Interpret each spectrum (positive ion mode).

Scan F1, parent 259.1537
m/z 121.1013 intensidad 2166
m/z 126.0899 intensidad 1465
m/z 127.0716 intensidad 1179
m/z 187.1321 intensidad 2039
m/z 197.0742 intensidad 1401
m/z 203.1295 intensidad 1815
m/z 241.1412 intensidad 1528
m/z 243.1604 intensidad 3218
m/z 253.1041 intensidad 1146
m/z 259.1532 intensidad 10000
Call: Best ion formula, uncertain: C13H23O5+. This scan alone may not settle the call. Eluted at 3.2 min.

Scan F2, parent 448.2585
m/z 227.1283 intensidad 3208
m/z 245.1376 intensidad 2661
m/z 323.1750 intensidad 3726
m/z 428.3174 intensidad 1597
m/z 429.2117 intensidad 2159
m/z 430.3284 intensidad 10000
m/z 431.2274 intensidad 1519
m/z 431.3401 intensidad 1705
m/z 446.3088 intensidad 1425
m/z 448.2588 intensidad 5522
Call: Unassigned. Eluted at 3.7 min.

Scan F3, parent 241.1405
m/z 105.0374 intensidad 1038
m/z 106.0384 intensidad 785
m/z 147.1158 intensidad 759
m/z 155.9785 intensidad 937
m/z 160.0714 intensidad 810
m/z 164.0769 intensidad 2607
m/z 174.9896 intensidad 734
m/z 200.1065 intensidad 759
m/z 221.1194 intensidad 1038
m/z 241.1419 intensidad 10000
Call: Small ions: 147.1158 C11H15+. Eluted at 4.1 min.

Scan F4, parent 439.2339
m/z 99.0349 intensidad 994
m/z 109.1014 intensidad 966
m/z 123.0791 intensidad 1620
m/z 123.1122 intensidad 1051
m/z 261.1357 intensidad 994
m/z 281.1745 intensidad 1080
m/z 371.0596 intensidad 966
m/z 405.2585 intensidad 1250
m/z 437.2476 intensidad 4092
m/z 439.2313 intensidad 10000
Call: Small ions: 109.1014 C8H13+. Eluted at 4.4 min.

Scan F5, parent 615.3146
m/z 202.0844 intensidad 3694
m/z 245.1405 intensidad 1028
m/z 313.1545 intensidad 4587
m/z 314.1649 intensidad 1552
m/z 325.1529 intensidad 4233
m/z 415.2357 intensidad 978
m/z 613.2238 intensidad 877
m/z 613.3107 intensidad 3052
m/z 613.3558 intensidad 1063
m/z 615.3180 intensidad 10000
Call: Best ion formula, uncertain: C33H44N4NaO6+. Eluted at 4.6 min.
Possible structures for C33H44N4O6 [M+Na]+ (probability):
  Urobilinogen, CCC1=C(C)C(Cc2[nH]c(Cc3[nH]c(CC4NC(=O)C(C)=C4CC)c(C)c3CCC(=O)O)c(CCC(=O)O)c2C)NC1=O 0.47
  none of these 0.53

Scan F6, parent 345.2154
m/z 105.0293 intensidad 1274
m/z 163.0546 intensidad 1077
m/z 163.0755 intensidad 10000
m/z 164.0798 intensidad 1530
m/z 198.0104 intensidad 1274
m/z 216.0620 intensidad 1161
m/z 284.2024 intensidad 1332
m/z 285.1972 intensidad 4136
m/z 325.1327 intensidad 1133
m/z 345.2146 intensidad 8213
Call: Ion C20H29N2O3+, likely [M+H]+ of C20H28N2O3; structure open. This scan alone may not settle the call. Eluted at 4.7 min.

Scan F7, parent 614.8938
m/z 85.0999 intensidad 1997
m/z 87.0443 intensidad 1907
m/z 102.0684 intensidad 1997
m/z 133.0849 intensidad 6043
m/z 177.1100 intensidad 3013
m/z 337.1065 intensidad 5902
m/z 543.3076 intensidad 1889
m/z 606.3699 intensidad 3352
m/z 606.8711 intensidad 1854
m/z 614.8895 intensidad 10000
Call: Small ions: 87.0443 C4H7O2+. Eluted at 6.2 min.

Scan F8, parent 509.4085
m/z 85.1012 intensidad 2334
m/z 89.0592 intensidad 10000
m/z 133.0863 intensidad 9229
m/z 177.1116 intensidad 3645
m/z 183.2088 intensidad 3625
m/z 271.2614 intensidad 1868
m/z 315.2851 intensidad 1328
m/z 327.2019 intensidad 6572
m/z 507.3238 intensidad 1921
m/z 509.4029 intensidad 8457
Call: Ion C27H57O8+, likely [M+H]+ of C27H56O8; structure open. Eluted at 6.8 min.
Possible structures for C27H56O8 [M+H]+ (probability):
  CCCCCCCCCCCCCOCCOCCOCCOCCOCCOCCOCCO 0.27
  CC(C)CCCCCCCCCCOCCOCCOCCOCCOCCOCCOCCO 0.11
  none of these 0.62

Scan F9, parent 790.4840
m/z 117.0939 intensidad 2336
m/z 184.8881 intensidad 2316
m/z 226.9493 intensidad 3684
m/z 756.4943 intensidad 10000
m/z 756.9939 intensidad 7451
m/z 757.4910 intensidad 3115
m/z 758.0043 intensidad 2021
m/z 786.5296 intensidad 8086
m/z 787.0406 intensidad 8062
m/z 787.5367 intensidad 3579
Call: Losses from the precursor: H2S to 756.4943. Eluted at 8.7 min.

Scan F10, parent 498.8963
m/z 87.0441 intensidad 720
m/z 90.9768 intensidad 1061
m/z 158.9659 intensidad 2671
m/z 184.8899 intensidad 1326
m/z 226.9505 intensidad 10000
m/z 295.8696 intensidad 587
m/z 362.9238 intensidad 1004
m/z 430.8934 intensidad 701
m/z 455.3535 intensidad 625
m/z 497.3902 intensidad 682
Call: Likely inorganic or metal-containing ion. Eluted at 8.8 min.

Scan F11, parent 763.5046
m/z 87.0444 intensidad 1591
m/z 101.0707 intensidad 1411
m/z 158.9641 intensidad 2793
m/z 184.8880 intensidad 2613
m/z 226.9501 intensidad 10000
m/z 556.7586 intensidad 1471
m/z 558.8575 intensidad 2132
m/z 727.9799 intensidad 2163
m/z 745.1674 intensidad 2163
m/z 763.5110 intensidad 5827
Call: Small ions: 101.0707 C4H9N2O+, 87.0444 C4H7O2+. Eluted at 8.8 min.

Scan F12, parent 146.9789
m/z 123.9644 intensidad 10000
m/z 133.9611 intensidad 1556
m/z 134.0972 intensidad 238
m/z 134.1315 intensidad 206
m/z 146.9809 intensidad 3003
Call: Likely inorganic or metal-containing ion. Eluted at 9.3 min.

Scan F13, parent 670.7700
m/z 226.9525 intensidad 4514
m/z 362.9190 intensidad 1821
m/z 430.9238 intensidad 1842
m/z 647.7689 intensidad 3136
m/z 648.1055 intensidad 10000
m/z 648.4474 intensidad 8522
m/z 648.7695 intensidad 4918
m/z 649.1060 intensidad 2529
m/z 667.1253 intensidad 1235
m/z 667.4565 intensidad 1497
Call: Likely inorganic or metal-containing ion. Eluted at 9.7 min.

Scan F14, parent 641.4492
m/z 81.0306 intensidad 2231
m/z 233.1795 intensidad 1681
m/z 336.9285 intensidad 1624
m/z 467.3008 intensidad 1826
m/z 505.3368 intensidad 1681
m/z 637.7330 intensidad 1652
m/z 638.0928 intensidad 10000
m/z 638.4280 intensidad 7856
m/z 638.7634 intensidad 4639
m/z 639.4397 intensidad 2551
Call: Not annotated. Eluted at 9.7 min.

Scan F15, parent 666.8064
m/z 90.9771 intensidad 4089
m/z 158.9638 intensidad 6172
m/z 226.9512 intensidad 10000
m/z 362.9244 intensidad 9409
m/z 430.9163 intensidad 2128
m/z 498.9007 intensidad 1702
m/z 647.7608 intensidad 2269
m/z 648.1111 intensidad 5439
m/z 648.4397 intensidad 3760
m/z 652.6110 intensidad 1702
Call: Likely inorganic or metal-containing ion. Eluted at 9.9 min.

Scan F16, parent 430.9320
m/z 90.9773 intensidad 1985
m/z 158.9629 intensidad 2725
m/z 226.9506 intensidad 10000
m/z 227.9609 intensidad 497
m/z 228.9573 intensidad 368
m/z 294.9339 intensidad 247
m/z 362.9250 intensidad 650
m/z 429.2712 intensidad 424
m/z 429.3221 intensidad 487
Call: Likely inorganic or metal-containing ion. Eluted at 9.9 min.

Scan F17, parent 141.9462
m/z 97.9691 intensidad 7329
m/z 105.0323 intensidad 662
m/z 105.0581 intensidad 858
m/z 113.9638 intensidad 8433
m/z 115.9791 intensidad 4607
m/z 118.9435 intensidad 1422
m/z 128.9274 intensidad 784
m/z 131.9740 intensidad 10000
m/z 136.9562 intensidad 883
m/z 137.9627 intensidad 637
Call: Likely inorganic or metal-containing ion. Eluted at 11.7 min.

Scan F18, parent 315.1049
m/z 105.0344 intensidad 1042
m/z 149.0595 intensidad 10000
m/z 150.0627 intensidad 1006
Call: Unknown. Eluted at 12.9 min.

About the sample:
Sample origin: Homo sapiens
Mass spectrometer: maXis
Preparation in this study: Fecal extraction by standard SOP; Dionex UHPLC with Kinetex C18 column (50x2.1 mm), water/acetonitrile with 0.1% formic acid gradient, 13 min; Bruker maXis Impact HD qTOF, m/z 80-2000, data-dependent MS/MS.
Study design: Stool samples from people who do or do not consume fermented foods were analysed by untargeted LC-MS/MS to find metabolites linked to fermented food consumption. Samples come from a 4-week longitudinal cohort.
Material: feces
Data set: Danone fermentation study
